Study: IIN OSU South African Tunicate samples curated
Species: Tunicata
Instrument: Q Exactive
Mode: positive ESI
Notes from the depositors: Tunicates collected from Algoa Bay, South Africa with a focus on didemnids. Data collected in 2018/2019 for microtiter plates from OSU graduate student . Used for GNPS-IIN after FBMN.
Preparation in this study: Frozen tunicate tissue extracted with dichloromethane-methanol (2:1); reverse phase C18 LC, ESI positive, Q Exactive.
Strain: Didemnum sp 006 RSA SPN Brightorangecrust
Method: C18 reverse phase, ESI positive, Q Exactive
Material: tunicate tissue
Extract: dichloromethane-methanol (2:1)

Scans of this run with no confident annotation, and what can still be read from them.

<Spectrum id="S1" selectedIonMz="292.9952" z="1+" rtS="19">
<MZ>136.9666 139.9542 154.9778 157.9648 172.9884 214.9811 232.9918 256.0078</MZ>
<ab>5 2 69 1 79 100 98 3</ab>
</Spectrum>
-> Ion formula probably C8H11KN2NaO4S+. This ion alone may not settle the call.

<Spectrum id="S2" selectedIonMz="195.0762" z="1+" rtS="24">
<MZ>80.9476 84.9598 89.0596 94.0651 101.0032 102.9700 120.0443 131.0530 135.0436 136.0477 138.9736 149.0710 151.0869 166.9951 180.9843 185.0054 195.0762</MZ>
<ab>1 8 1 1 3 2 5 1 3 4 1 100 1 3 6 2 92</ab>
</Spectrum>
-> Likely formula C9H10N2O3 ([M+H]+, ion C9H11N2O3+).
Candidates for C9H10N2O3 [M+H]+, with the chance of each: 2-[(6-methylpyridine-3-carbonyl)amino]acetic acid, Cc1ccc(C(=O)NCC(=O)O)cn1 (in silico): 0.14; 2-[(5-methylpyridine-3-carbonyl)amino]acetic acid, Cc1cncc(C(=O)NCC(=O)O)c1: 0.12; not listed: 0.74
Assigned peaks: m/z 120.0443 C7H6NO+ loss of C2H5NO2; m/z 149.0710 C8H9N2O+ loss of CH2O2; m/z 195.0762 C9H11N2O3+ (precursor)

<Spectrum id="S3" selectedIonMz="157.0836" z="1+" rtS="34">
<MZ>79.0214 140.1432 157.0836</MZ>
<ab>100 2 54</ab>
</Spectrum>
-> Ion formula probably C6H14NaO3+. This ion alone may not settle the call. Some main peaks are unassigned, so the spectrum may be mixed.

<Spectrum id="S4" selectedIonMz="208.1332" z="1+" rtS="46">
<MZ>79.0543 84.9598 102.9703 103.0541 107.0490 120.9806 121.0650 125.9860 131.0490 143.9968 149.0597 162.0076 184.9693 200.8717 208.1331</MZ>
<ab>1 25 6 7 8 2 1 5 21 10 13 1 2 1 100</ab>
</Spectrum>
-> Ion formula C12H18NO2+; adduct and structure open.
Assigned peaks: m/z 103.0541 C8H7+; m/z 107.0490 C7H7O+; m/z 131.0490 C9H7O+ loss of C3H11NO; m/z 149.0597 C9H9O2+ loss of C3H9N; m/z 208.1331 C12H18NO2+ (precursor)

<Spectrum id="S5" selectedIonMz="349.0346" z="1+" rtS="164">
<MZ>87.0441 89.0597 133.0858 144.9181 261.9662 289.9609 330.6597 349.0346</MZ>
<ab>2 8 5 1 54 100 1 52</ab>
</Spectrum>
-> Likely inorganic or metal-containing ion.

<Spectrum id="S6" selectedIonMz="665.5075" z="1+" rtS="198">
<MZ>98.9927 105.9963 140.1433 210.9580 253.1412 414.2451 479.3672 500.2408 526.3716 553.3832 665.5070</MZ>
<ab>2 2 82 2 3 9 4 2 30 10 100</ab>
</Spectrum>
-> Low-mass fragments fit 140.1433 C9H18N+. Ranked ion formulas (unconfirmed): C36H70N2NaO7+ (85% of fragment height).

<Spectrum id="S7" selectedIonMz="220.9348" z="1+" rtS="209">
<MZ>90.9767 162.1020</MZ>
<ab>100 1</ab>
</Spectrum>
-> Likely inorganic or metal-containing ion. A better scan would help confirm this.

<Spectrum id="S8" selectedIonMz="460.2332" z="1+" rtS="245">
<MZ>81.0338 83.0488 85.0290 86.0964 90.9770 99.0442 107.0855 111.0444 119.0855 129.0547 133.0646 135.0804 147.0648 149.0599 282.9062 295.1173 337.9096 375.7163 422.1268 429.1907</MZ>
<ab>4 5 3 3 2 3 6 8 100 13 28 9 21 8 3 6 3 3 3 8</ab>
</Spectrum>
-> Ion formula probably C25H34NO7+.
Assigned peaks: m/z 81.0338 C5H5O+; m/z 83.0488 C5H7O+; m/z 107.0855 C8H11+; m/z 111.0444 C6H7O2+; m/z 119.0855 C9H11+; m/z 129.0547 C6H9O3+; m/z 133.0646 C9H9O+; m/z 135.0804 C9H11O+; m/z 147.0648 C6H11O4+; m/z 149.0599 C9H9O2+; m/z 295.1173 C15H19O6+; m/z 429.1907 C24H29O7+ loss of CH5N

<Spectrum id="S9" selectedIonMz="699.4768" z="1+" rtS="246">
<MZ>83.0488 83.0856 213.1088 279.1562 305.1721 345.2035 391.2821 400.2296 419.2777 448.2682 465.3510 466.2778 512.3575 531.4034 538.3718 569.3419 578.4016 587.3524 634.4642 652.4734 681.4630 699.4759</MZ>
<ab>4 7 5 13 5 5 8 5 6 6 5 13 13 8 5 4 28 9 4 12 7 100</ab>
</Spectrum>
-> Low-mass fragments fit 83.0856 C6H11+.

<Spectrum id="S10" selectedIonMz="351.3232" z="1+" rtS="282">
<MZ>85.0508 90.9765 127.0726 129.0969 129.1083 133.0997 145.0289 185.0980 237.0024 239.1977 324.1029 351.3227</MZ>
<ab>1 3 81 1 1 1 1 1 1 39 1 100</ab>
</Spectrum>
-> Likely formula C19H38N6 ([M+H]+, ion C19H39N6+). Class: Triazines.
Candidates for C19H38N6 [M+H]+, with the chance of each: CC(C)(C)CC(C)(C)Nc1nc(N)nc(NC(C)(C)CC(C)(C)C)n1 (in silico): 0.16; 2-N,4-N-bis(2-ethylhexyl)-1,3,5-triazine-2,4,6-triamine, CCCCC(CC)CNc1nc(N)nc(NCC(CC)CCCC)n1: 0.03; not listed: 0.81
Assigned peaks: m/z 239.1977 C11H23N6+; m/z 351.3227 C19H39N6+ (precursor)

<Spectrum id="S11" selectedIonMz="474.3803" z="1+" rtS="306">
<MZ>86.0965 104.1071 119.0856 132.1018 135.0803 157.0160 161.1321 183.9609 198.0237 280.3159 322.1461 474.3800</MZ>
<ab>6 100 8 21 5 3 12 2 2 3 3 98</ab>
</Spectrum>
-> Ranked ion formulas (unconfirmed): C26H52NO6+ (81% of fragment height). Assuming C26H52NO6+: main product ions: 161.1321 C12H17+, 135.0803 C9H11O+, 132.1018 C6H14NO2+, 119.0856 C9H11+, 104.1071 C5H14NO+, 86.0965 C5H12N+.

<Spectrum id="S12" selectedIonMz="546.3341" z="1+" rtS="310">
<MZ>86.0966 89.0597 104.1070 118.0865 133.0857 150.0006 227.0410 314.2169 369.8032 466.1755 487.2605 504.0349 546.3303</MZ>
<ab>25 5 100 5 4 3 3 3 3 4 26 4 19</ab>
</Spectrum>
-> Precursor loses C3H9N to 487.2605. Low-mass fragments fit 104.1070 C5H14NO+, 89.0597 C4H9O2+, 86.0966 C5H12N+.

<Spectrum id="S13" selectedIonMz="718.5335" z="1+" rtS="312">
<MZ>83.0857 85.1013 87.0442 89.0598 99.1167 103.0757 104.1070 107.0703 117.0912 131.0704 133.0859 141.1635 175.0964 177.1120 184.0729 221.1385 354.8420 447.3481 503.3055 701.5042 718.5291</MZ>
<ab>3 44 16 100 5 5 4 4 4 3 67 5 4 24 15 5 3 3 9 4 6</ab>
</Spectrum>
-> [M+NH4]+ of C35H72O13; a weak lead is CCCCCCCCCCCOCCOCCOCCOCCOCCOCCOCCOCCOCCOCCOCCOCCO or something close to it. Class: Organooxygen compounds.
Assigned peaks: m/z 85.1013 C6H13+; m/z 87.0442 C4H7O2+; m/z 89.0598 C4H9O2+; m/z 99.1167 C7H15+; m/z 103.0757 C5H11O2+; m/z 133.0859 C6H13O3+; m/z 141.1635 C10H21+; m/z 175.0964 C8H15O4+; m/z 177.1120 C8H17O4+; m/z 184.0729 C9H12O4+•; m/z 221.1385 C10H21O5+; m/z 503.3055 C22H47O12+; m/z 718.5291 C35H76NO13+ (precursor)

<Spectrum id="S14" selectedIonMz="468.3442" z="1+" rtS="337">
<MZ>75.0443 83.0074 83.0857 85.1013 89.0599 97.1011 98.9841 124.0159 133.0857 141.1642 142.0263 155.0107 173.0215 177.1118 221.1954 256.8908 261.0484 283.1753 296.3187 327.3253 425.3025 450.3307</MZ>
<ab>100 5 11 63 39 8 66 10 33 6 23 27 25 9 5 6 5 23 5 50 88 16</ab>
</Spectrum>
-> Tentatively the lipid LPE O-18:0 (C23H50NO6P, [M+H]+).
Assigned peaks: m/z 75.0443 C3H7O2+; m/z 83.0857 C6H11+; m/z 85.1013 C6H13+; m/z 97.1011 C7H13+; m/z 98.9841 H4O4P+; m/z 124.0159 C2H7NO3P+; m/z 141.1642 C10H21+; m/z 142.0263 C2H9NO4P+; m/z 155.0107 C3H8O5P+; m/z 173.0215 C3H10O6P+; m/z 327.3253 C21H43O2+; m/z 425.3025 C21H46O6P+ loss of C2H5N

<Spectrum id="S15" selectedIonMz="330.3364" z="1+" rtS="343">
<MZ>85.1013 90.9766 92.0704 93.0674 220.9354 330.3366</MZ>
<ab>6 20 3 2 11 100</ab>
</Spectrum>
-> Low-mass fragments fit 92.0704 C3H10NO2+, 85.1013 C6H13+.

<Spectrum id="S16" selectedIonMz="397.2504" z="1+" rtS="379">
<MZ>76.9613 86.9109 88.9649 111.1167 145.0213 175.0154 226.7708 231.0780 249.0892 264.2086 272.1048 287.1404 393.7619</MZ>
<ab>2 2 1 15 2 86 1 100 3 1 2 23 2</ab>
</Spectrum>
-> Ranked ion formulas (unconfirmed): C22H38O4P+ (73% of fragment height); C27H34NaO+ (71% of fragment height). If right, neutral C22H37O4P, [M+H]+. Assuming C22H38O4P+: peaks explained: 287.1404 C14H24O4P+, 231.0780 C10H16O4P+, 175.0154 C6H8O4P+, 111.1167 C8H15+.

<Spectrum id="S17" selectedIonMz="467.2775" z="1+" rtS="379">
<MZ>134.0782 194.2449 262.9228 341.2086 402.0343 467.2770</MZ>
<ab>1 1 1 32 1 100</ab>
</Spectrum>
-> Ranked ion formulas (unconfirmed): C22H44O8P+ (60% of fragment height).

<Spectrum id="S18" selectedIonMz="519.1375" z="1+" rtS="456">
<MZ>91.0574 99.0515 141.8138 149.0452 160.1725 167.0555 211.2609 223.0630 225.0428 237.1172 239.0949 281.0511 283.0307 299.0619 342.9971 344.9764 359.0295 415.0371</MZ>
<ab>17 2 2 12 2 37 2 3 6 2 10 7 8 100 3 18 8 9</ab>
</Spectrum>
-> Likely siloxane background ion.

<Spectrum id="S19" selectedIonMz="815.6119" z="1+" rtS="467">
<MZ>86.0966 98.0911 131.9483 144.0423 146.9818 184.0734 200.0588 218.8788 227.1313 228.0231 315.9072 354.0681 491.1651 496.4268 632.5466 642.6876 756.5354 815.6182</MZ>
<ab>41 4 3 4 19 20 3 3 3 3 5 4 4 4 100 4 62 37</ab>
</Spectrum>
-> Precursor loses C3H9N to 756.5354. Low-mass fragments fit 86.0966 C5H12N+.

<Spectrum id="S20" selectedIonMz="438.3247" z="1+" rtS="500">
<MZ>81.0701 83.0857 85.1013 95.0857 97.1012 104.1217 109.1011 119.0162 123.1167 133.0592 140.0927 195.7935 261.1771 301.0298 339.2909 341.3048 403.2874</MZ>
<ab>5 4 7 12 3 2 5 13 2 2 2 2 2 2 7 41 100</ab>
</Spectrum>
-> Precursor loses H2O + NH3 to 403.2874. Low-mass fragments fit 109.1011 C8H13+, 95.0857 C7H11+, 85.1013 C6H13+, 81.0701 C6H9+. Ranked ion formulas (unconfirmed): C22H48NO5S+ (82% of fragment height).

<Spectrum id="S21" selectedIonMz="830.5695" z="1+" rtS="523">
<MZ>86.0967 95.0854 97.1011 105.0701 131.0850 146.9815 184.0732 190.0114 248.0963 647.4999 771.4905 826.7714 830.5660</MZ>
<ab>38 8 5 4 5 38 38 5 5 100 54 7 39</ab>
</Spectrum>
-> Likely formula C46H82NO8P ([M+Na]+, ion C46H82NNaO8P+).
Assigned peaks: m/z 86.0967 C5H12N+; m/z 95.0854 C7H11+; m/z 97.1011 C7H13+; m/z 105.0701 C8H9+; m/z 131.0850 C10H11+; m/z 146.9815 C2H5NaO4P+; m/z 771.4905 C43H73NaO8P+ loss of C3H9N; m/z 830.5660 C46H82NNaO8P+ (precursor)

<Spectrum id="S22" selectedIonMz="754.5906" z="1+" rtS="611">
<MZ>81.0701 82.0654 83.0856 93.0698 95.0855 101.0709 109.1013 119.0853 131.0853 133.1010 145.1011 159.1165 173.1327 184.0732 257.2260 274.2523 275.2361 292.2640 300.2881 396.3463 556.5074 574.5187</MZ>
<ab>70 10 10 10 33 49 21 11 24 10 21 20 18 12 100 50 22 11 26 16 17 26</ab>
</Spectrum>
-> Low-mass fragments fit 173.1327 C13H17+, 159.1165 C12H15+, 145.1011 C11H13+, 133.1010 C10H13+, 131.0853 C10H11+, 119.0853 C9H11+, 109.1013 C8H13+, 101.0709 C4H9N2O+, 95.0855 C7H11+, 93.0698 C7H9+, 83.0856 C6H11+, 82.0654 C5H8N+, 81.0701 C6H9+.

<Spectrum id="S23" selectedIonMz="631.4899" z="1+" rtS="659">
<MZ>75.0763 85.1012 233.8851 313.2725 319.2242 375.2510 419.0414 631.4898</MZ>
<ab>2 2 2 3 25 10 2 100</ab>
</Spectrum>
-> Likely formula C37H68O6 ([M+Na]+, ion C37H68NaO6+).
Assigned peaks: m/z 85.1012 C6H13+; m/z 313.2725 C19H37O3+; m/z 319.2242 C18H32NaO3+; m/z 375.2510 C21H36NaO4+; m/z 631.4898 C37H68NaO6+ (precursor)
